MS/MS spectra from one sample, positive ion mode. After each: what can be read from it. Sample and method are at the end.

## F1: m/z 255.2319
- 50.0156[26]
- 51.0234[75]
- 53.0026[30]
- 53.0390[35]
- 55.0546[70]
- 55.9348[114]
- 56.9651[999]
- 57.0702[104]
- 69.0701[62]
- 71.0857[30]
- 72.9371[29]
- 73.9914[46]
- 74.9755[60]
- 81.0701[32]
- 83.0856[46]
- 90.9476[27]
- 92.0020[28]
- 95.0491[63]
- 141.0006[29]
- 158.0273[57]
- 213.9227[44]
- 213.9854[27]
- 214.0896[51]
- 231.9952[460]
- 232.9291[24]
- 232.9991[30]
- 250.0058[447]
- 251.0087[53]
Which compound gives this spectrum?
Tentative composition C16H31O2+. The call may need more than this one scan. Much of the strong signal is not assigned to this ion. RT 3.3 min.

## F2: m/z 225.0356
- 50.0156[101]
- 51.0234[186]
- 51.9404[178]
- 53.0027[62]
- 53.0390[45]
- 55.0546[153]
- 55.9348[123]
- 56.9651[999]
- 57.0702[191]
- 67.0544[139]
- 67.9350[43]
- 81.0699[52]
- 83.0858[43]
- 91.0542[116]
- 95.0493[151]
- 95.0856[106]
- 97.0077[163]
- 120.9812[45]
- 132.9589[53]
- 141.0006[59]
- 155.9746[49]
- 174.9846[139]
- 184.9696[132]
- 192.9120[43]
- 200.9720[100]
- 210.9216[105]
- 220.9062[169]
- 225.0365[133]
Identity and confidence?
By mass alone: 95.0493 C6H7O+, 67.0544 C5H7+, 57.0702 C4H9+, 55.0546 C4H7+, 51.0234 C4H3+. No formula scored well. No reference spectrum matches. RT 4.4 min.

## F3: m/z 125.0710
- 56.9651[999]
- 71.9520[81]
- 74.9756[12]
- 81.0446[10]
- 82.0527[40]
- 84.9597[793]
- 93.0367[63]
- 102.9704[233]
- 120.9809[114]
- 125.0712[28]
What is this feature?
Tentative composition C6H9N2O+. The call may need more than this one scan. Much of the strong signal is not assigned to this ion. RT 3.2 min.

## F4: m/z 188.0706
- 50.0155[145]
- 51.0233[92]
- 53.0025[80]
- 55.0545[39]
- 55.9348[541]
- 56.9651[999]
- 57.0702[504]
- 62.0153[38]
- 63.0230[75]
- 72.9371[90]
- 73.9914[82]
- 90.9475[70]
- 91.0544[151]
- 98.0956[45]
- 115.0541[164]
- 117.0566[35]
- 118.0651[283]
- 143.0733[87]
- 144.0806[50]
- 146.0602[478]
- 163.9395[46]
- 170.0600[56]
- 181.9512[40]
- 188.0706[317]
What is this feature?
Tentative composition C11H10NO2+. RT 5.0 min.

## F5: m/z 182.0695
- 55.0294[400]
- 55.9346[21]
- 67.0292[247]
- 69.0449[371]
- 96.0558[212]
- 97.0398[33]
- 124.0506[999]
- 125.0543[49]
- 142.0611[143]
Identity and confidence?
By mass alone: 67.0292 C3H3N2+, 55.0294 C2H3N2+. No formula scored well. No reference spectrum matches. RT 4.4 min.

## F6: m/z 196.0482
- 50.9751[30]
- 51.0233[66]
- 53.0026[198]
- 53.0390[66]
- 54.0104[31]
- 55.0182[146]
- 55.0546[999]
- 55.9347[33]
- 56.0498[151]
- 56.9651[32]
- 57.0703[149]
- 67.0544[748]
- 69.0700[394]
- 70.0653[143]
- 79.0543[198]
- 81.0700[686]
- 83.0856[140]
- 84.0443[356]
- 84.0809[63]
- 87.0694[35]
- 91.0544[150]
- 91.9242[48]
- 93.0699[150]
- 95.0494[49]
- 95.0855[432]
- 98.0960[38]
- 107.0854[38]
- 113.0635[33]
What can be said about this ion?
By mass alone: 91.0544 C7H7+, 84.0443 C4H6NO+, 56.0498 C3H6N+, 55.0182 C3H3O+, 53.0390 C4H5+, 51.0233 C4H3+. Commonly read as 91.0544 (benzyl or tropylium), 84.0443 (glutamate or glutamine fragment), though other structures fit. No formula scored well. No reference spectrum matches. RT 4.9 min.

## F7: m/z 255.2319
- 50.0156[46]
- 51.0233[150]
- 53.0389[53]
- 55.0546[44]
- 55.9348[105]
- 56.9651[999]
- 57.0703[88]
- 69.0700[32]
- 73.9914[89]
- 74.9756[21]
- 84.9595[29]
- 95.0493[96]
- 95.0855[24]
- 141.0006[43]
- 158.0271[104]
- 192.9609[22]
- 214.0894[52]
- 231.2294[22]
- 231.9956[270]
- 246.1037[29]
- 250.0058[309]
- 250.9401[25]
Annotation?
Tentative composition C16H31O2+. The call may need more than this one scan. Much of the strong signal is not assigned to this ion. RT 4.2 min.

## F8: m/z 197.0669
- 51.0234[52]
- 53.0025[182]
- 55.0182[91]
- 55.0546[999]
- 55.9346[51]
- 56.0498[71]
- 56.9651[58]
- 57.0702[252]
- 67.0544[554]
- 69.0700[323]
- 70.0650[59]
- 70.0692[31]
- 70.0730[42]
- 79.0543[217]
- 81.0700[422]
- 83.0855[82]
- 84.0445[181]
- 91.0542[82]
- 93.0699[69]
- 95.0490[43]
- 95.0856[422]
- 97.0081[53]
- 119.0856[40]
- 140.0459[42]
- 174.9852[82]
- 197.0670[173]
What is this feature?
Tentative composition C7H9N4O3+. RT 4.1 min.
Peaks: 197.0670: C7H9N4O3+ (precursor); 140.0459: C5H6N3O2+ (loss of C2H3NO); 84.0445: C4H6NO+; 70.0650: C4H8N+; 69.0700: C5H9+; 67.0544: C5H7+; 57.0702: C4H9+; 56.0498: C3H6N+; 55.0546: C4H7+; 55.0182: C3H3O+; 53.0025: C3HO+; 51.0234: C4H3+

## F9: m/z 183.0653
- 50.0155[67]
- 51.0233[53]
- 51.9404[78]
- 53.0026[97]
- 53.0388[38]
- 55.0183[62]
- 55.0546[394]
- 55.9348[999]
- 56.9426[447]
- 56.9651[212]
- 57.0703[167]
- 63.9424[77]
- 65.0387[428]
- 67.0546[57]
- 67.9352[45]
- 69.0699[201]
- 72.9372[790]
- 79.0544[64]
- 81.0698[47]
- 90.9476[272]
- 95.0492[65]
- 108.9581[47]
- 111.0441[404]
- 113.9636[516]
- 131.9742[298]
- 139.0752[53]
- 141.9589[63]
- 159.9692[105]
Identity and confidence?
C9H11O4+; most likely C9H10O4 as [M+H]+. No structure assigned. Much of the strong signal is not assigned to this ion. RT 4.5 min.

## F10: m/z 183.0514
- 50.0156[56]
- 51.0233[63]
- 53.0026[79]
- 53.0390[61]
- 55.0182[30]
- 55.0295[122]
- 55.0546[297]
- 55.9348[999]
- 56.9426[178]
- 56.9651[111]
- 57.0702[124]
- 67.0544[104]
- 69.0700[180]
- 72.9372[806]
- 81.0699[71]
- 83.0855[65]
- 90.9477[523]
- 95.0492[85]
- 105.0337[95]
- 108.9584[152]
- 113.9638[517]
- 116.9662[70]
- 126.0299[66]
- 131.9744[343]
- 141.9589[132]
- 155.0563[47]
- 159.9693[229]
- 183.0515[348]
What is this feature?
Tentative composition C6H7N4O3+. Much of the strong signal is not assigned to this ion. RT 2.4 min.

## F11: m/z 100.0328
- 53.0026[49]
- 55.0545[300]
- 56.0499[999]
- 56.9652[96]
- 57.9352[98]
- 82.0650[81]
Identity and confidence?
By mass alone: 55.0545 C4H7+. No formula scored well. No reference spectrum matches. RT 3.3 min.

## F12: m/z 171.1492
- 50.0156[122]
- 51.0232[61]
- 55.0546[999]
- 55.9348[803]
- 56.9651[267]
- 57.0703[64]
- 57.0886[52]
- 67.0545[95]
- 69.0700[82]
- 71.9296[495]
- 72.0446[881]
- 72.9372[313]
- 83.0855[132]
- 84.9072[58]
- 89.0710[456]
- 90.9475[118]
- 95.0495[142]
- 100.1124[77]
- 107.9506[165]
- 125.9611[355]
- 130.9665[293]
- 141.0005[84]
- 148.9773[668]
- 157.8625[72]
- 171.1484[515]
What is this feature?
C9H19N2O+; most likely C9H18N2O as [M+H]+. No structure assigned. Much of the strong signal is not assigned to this ion. RT 3.5 min.

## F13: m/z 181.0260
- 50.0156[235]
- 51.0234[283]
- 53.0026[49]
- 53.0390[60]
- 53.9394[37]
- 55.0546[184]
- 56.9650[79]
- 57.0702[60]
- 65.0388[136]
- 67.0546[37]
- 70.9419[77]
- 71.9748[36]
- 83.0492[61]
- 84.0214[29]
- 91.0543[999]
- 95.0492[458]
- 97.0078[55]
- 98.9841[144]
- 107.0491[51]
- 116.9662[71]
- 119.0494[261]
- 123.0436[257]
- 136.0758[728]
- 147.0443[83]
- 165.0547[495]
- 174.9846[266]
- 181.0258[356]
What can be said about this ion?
Tentative composition C5H10O5P+. The call may need more than this one scan. Much of the strong signal is not assigned to this ion. RT 2.0 min.

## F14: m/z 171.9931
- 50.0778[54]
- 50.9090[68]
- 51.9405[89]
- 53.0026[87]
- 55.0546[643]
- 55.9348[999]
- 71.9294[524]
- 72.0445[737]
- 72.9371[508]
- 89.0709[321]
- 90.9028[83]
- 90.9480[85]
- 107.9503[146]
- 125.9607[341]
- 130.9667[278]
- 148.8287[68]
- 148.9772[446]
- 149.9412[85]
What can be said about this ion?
Reads as inorganic or metal-containing ion. RT 3.2 min.

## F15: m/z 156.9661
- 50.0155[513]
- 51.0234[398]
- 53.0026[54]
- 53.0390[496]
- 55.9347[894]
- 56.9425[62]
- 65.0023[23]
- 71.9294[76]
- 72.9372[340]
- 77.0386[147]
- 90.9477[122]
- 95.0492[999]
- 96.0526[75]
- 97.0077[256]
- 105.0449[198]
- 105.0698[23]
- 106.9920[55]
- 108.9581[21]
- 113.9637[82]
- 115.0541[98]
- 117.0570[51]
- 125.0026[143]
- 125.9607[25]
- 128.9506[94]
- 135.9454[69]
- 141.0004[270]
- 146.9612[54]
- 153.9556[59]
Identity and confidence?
No formula scored well. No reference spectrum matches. RT 2.7 min.

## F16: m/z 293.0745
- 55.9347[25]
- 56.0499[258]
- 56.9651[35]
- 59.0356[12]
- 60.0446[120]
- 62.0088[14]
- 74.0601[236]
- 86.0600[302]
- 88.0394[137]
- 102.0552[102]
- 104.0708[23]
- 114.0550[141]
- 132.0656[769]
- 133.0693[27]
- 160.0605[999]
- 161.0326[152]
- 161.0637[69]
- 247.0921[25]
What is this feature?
Tentative composition C11H14N2NaO6+. The call may need more than this one scan. RT 2.2 min.
Peaks: 161.0326: C6H6N2NaO2+; 160.0605: C6H10NO4+; 132.0656: C5H10NO3+; 114.0550: C5H8NO2+; 102.0552: C4H8NO2+; 88.0394: C3H6NO2+; 86.0600: C4H8NO+; 74.0601: C3H8NO+; 60.0446: C2H6NO+; 56.0499: C3H6N+

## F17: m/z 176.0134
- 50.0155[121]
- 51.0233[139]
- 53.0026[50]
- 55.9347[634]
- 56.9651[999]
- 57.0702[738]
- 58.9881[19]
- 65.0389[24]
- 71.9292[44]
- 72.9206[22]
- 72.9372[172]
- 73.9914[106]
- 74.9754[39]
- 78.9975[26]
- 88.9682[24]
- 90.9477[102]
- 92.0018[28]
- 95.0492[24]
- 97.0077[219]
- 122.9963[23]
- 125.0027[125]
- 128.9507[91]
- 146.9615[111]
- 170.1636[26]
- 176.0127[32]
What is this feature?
No formula scored well. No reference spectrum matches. RT 3.8 min.

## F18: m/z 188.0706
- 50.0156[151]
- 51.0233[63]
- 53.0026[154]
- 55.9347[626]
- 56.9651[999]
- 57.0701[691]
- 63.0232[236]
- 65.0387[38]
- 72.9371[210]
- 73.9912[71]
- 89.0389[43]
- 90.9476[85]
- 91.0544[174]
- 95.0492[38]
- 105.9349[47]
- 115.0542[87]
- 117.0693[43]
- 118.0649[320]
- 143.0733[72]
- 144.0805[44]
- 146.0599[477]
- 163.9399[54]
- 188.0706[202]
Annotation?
Tentative composition C11H10NO2+. RT 4.4 min.

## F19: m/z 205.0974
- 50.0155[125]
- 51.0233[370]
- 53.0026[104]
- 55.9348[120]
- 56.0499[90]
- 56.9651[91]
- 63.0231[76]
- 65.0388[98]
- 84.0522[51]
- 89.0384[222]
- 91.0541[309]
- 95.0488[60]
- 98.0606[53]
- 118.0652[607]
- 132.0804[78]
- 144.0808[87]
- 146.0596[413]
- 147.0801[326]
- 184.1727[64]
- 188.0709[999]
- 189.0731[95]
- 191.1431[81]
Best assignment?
Likely Tryptophan, NC(Cc1c[nH]c2ccccc12)C(=O)O (C11H12N2O2, [M+H]+). Likely class: Indoles and derivatives. RT 4.4 min.
Ranked candidates for C11H12N2O2 [M+H]+: Tryptophan, NC(Cc1c[nH]c2ccccc12)C(=O)O (75%); something else (25%)
Peaks: 188.0709: C11H10NO2+ (loss of NH3); 147.0801: C10H11O+ (loss of CH2N2O); 146.0596: C9H8NO+ (loss of C2H5NO); 144.0808: C10H10N+ (loss of CH3NO2); 132.0804: C9H10N+ (piece *Cc1c[nH]c2ccccc12); 118.0652: C8H8N+ (piece *c1c[nH]c2ccccc12); 98.0606: C5H8NO+; 95.0488: C6H7O+; 91.0541: C7H7+; 89.0384: C7H5+; 65.0388: C5H5+; 63.0231: C5H3+; 56.0499: C3H6N+; 53.0026: C3HO+; 51.0233: C4H3+; 50.0155: C4H2+•

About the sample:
Species: Homo sapiens
Instrument: Q Exactive
Clinical group: first episode psychosis
Material: plasma
Study: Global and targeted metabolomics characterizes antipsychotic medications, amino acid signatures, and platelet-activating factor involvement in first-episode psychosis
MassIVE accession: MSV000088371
